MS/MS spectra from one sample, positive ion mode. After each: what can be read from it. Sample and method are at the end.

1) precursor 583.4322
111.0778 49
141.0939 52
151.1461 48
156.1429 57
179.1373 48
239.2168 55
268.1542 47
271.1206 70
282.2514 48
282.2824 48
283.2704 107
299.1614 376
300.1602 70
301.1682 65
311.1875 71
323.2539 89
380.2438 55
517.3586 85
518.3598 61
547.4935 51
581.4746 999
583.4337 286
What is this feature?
Ion formula probably C35H60NaO5+. Another ion of the same compound would help confirm this. Observed at 686 s.

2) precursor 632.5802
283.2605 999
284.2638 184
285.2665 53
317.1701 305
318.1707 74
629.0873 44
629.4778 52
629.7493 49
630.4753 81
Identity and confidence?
Ion C37H78NO6+, likely [M+NH4]+ of C37H74O6; structure open. Observed at 688 s.

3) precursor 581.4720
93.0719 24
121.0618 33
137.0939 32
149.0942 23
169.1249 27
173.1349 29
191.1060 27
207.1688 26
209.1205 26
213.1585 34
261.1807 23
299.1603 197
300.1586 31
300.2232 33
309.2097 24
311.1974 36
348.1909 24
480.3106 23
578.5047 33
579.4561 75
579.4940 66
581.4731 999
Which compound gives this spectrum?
Ion formula probably C33H66NaO6+. Another ion of the same compound would help confirm this. Observed at 688 s.

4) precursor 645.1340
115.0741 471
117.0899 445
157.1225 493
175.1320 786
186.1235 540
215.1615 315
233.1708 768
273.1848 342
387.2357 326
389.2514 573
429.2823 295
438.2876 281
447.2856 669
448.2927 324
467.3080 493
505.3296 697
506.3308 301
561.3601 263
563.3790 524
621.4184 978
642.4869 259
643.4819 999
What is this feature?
Small ions: 157.1225 C9H17O2+. Observed at 689 s.

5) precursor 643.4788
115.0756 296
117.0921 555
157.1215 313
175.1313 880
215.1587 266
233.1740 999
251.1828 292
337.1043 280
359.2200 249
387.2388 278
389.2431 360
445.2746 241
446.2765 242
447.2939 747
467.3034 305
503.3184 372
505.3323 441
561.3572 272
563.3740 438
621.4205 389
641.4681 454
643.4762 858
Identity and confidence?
Small ions: 115.0756 C6H11O2+. Observed at 689 s.

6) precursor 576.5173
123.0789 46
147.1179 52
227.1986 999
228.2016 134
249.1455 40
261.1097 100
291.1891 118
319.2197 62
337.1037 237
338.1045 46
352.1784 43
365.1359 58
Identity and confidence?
The ion is C33H70NO6+. A better scan would help confirm this. Observed at 691 s.

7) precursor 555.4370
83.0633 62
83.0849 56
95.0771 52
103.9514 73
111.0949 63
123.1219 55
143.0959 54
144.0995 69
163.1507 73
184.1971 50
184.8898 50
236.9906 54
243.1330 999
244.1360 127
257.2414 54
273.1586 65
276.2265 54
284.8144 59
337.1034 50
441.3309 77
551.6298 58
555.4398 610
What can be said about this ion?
Ion formula probably C36H59O4+. A better scan would help confirm this. Much of the strong signal is not assigned to this ion. Observed at 696 s.

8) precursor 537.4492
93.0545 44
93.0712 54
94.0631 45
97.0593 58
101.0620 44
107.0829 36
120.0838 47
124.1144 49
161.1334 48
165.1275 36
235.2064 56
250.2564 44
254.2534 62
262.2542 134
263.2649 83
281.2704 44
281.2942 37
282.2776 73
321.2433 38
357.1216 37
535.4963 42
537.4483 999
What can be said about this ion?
Ion formula probably C31H62NaO5+. Another ion of the same compound would help confirm this. Observed at 697 s.

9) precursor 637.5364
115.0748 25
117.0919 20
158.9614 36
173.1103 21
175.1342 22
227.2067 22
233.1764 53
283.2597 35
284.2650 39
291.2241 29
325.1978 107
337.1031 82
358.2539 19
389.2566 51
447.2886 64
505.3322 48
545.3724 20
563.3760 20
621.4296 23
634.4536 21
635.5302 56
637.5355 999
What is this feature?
The ion is C37H74NaO6+. Another ion of the same compound would help confirm this. Observed at 699 s.

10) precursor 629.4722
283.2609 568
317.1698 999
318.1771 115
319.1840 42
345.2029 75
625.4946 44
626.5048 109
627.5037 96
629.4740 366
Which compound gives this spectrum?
Ion formula probably C39H65O6+. A better scan would help confirm this. Much of the strong signal is not assigned to this ion. Observed at 700 s.

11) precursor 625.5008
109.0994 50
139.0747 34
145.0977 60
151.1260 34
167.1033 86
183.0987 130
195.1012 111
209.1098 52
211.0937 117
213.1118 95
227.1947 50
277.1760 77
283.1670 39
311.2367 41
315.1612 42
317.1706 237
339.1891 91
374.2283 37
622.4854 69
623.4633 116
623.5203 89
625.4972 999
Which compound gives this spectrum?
Ion formula probably C35H70NaO7+. Another ion of the same compound would help confirm this. Observed at 701 s.
Peaks:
- 625.4972 = C35H70NaO7+ (precursor)
- 311.2367 = C22H31O+
- 213.1118 = C11H17O4+
- 211.0937 = C9H16NaO4+
- 195.1012 = C11H15O3+
- 183.0987 = C8H16NaO3+
- 167.1033 = C8H16NaO2+
- 139.0747 = C8H11O2+

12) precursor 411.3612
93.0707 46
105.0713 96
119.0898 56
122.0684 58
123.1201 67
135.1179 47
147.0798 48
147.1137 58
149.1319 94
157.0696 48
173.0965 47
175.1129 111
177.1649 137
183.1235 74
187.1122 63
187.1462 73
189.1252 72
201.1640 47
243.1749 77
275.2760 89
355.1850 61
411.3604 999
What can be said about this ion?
The ion is C29H47O+. A better scan would help confirm this. Observed at 703 s.

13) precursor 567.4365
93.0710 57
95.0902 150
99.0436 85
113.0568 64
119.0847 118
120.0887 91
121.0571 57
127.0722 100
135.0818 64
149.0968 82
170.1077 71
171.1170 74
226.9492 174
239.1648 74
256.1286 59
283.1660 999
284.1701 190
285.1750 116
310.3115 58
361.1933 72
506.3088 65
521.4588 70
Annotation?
Ion formula probably C37H59O4+. A better scan would help confirm this. Much of the strong signal is not assigned to this ion. Observed at 703 s.

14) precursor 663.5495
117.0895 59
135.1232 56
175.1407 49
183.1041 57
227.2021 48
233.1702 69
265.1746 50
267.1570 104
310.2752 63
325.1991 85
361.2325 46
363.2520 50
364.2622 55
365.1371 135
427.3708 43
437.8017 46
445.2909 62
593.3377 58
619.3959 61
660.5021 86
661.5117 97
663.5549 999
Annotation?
Ion formula probably C41H75O6+. A better scan would help confirm this. Observed at 706 s.

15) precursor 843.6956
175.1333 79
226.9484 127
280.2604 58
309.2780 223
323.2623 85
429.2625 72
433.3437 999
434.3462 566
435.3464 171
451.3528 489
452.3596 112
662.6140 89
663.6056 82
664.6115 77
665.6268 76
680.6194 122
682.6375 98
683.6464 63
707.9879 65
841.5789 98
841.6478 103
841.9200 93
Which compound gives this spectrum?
Ion formula probably C58H92NaO2+. Observed at 707 s.
Peaks:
- 452.3596 = C29H49NaO2+•
- 451.3528 = C29H48NaO2+
- 309.2780 = C20H37O2+

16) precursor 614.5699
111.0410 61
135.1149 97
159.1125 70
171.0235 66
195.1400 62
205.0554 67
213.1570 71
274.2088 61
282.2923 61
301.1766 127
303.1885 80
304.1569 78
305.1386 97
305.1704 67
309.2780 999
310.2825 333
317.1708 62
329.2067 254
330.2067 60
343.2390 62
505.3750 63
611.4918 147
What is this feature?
Ion formula probably C37H76NO5+. A better scan would help confirm this. Observed at 708 s.
Peaks:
- 309.2780 = C20H37O2+

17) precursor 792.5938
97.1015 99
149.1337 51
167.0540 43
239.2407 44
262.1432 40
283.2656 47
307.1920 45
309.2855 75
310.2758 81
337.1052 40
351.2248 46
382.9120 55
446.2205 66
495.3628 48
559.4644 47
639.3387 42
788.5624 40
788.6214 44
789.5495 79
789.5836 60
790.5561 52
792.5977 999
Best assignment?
The ion is C44H83NNaO9+. Another ion of the same compound would help confirm this. Observed at 709 s.

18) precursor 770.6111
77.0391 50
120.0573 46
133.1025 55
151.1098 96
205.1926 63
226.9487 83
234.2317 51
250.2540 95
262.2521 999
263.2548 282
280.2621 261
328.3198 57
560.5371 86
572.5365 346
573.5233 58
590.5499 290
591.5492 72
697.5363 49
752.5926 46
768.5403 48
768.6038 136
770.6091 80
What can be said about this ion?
Ion C44H84NO9+, likely [M+H]+ of C44H83NO9; structure open. Class: Sphingolipids. Observed at 710 s.
Peaks:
- 591.5492 = C42H71O+
- 590.5499 = C38H72NO3+
- 573.5233 = C38H69O3+
- 572.5365 = C38H70NO2+
- 560.5371 = C37H70NO2+
- 328.3198 = C20H42NO2+
- 280.2621 = C18H34NO+
- 262.2521 = C18H32N+
- 77.0391 = C6H5+

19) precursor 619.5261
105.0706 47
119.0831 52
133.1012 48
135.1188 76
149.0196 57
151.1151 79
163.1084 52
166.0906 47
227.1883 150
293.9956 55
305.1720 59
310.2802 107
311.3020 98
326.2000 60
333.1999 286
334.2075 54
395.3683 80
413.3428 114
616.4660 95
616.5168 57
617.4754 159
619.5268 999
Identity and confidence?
Ion formula probably C39H71O5+. A better scan would help confirm this. Observed at 713 s.

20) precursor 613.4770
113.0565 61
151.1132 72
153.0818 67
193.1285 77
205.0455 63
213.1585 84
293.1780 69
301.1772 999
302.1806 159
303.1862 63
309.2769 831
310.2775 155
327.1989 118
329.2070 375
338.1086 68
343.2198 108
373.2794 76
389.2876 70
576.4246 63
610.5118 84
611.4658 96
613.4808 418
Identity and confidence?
Ion formula probably C39H65O5+. A better scan would help confirm this. Observed at 716 s.

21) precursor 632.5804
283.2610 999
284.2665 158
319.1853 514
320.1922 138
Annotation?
Tentatively CCCCCCCCCCCCCCCC(=O)OCCOCCOCCOCCOCCCCCCCCCCCCC or a related isomer (C37H74O6, [M+NH4]+). Class: Fatty Acyls. Observed at 720 s.
Peaks:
- 283.2610 = C18H35O2+
Structure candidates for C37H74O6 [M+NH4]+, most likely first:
- CCCCCCCCCCCCCCCC(=O)OCCOCCOCCOCCOCCCCCCCCCCCCC: 0.39
- not listed: 0.61

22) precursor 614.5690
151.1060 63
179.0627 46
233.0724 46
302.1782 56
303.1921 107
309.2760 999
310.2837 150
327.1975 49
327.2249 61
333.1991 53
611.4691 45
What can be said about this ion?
Ion formula probably C37H76NO5+. Observed at 730 s.

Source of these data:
Sample origin: Homo sapiens
Mass spectrometer: maXis
Study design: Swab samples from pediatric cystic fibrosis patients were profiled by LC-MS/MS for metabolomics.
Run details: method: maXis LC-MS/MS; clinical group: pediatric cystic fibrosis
Dataset: Pediatric CF samples
Tags: Cystic fibrosis, pediatric
